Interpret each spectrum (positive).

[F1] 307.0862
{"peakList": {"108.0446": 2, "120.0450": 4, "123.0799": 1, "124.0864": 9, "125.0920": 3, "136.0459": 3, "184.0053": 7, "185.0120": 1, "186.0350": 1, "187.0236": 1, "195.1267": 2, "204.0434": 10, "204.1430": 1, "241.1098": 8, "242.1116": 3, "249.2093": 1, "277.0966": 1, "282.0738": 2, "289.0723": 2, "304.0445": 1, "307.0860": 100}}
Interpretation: Tentatively Cc1cc(C)nc(NS(=O)(=O)c2ccc(NC=O)cc2)n1 (C13H14N4O3S, [M+H]+). Class: Benzene and substituted derivatives. (p = 0.67). Retention time: 145 s.
Possible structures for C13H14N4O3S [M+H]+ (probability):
  Cc1cc(C)nc(NS(=O)(=O)c2ccc(NC=O)cc2)n1, p=67%
  other, p=33%
Fragment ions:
  307.0860 C13H15N4O3S+ precursor
  241.1098 C13H13N4O+ loss of H2O2S
  204.0434 C6H10N3O3S+
  185.0120 C5H5N4O2S+
  184.0053 C7H6NO3S+
  124.0864 C6H10N3+
  123.0799 C8H11O+
  120.0450 C7H6NO+
  108.0446 C6H6NO+

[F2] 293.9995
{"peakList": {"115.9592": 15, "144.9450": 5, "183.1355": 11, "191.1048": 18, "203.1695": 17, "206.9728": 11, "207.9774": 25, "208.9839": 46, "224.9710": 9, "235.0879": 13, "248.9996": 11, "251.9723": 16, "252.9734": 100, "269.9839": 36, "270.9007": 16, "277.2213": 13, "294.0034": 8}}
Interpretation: Reads as inorganic or metal-containing ion. A better scan would help confirm this. (p = 0.78). Retention time: 154 s.

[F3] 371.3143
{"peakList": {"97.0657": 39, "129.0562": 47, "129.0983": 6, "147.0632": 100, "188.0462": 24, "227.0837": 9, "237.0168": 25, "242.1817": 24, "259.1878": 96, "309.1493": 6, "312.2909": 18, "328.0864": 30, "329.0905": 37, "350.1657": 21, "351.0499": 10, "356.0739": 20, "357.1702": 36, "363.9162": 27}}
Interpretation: Tentative composition C22H43O4+. Some main peaks are unassigned, so the spectrum may be mixed. Retention time: 202 s.

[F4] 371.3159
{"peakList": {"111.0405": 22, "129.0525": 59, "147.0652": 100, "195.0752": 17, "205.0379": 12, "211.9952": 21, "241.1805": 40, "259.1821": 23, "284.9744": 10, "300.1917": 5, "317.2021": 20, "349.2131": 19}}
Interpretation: Tentative composition C22H43O4+. This spectrum alone may not be enough to confirm it. Some main peaks are unassigned, so the spectrum may be mixed. Retention time: 239 s.

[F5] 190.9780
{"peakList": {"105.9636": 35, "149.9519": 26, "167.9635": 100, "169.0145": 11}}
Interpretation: Reads as inorganic or metal-containing ion. (p = 0.80). Retention time: 250 s.

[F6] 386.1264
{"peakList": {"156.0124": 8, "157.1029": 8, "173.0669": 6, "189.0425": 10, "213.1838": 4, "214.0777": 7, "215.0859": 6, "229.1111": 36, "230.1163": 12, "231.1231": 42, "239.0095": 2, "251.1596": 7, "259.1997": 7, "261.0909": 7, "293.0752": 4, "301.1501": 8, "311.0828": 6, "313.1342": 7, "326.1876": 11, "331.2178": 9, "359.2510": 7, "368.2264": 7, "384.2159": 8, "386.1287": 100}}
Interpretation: Ion formula C18H20N5O3S+; adduct and structure open. A better scan would help confirm this. Retention time: 290 s.

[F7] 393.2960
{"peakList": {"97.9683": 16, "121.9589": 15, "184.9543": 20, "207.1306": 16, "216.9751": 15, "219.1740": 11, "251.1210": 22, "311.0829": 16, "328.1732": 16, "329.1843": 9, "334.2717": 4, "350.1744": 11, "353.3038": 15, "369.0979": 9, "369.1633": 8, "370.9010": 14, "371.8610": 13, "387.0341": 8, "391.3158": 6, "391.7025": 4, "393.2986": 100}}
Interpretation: Ion formula C22H42NaO4+; adduct and structure open. This ion alone may not settle the call. Some main peaks are unassigned, so the spectrum may be mixed. Retention time: 377 s.

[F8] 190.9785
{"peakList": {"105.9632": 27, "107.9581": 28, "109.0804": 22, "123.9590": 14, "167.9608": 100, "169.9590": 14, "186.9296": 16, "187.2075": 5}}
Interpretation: Reads as inorganic or metal-containing ion. (p = 0.80). Retention time: 394 s.

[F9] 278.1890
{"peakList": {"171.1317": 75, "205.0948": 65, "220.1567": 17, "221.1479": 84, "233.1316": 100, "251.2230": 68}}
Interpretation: Tentative composition C20H24N+. Retention time: 440 s.

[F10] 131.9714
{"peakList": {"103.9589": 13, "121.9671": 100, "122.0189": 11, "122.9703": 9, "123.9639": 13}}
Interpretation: Reads as inorganic or metal-containing ion. (p = 0.80). Retention time: 459 s.

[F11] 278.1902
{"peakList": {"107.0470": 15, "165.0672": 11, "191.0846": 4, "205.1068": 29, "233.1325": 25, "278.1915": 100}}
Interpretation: Ion formula C20H24N+; adduct and structure open. Retention time: 484 s.

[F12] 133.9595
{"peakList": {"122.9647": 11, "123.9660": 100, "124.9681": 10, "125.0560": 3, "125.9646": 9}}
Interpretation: Reads as inorganic or metal-containing ion. A better scan would help confirm this. (p = 0.51). Retention time: 486 s.

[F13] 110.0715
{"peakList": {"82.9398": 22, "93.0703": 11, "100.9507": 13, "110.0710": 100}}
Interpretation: Tentative composition C5H8N3+. Retention time: 517 s.

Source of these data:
MS platform: maXis
Preparation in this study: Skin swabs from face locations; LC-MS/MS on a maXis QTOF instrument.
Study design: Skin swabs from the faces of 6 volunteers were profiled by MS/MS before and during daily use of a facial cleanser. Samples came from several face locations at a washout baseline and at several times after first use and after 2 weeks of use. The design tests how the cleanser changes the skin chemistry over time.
Run type: pooled QC
Dataset: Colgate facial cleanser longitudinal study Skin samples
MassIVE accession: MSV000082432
